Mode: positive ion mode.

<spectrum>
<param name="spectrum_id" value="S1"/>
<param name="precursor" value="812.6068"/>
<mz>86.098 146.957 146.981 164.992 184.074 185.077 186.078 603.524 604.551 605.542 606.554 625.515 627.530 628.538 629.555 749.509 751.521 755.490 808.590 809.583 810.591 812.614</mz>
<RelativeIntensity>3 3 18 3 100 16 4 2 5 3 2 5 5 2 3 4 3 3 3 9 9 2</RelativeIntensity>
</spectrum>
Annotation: Tentatively the lipid PC 38:4 (C46H84NO8P, [M+H]+). What was isolated is the M+2 isotope of that ion. Confidence 0.70. Elutes at 342 s.

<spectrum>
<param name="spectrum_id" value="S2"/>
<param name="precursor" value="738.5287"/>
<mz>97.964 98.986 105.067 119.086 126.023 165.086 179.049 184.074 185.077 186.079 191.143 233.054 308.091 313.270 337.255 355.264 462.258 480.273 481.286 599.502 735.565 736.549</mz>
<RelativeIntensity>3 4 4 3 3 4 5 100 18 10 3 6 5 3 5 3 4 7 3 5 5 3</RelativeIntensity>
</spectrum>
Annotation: Ion formula probably C38H77NO10P+. Confidence 0.56. Elutes at 343 s.
Peaks: 179.049 C13H7O+; 184.074 C5H15NO4P+; 480.273 C22H43NO8P+

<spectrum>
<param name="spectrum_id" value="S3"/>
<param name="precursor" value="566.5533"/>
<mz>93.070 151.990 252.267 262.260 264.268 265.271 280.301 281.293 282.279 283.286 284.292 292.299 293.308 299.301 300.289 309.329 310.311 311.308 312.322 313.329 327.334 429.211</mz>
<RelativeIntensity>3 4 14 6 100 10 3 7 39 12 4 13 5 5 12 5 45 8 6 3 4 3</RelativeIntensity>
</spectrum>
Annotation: Tentatively the lipid Cer 36:1;O2 (C36H71NO3, [M+H]+). Confidence 0.55. Elutes at 448 s.
Peaks: 252.267 C17H34N+; 264.268 C18H34N+; 282.279 C18H36NO+; 292.299 C20H38N+; 300.289 C18H38NO2+; 310.311 C20H40NO+

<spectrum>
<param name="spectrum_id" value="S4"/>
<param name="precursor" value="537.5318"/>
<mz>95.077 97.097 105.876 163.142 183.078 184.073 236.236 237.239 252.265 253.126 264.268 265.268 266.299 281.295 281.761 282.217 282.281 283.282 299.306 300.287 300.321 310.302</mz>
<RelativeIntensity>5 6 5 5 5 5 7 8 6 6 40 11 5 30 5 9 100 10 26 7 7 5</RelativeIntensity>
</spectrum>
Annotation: Ion formula probably C34H69N2O2+. This scan alone may not settle the call. Elutes at 453 s.

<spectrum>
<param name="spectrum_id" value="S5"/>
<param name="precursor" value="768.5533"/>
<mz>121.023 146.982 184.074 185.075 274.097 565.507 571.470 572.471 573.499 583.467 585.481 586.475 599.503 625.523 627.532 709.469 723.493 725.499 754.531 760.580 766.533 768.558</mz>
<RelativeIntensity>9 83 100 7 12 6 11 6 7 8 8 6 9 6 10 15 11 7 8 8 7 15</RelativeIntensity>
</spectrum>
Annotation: Ion formula probably C43H79NO8P+. Confidence 0.82. Elutes at 481 s.
Peaks: 184.074 C5H15NO4P+; 571.470 C37H63O4+; 583.467 C31H68O7P+; 599.503 C39H67O4+; 627.532 C41H71O4+; 723.493 C41H72O8P+; 768.558 precursor

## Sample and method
Sample origin: Mus musculus
Mass spectrometer: impact
Material: feces
Genotype: ApoE knockout
Dataset: ApoE-Knockout Mice Hypoxia Antibiotics
MassIVE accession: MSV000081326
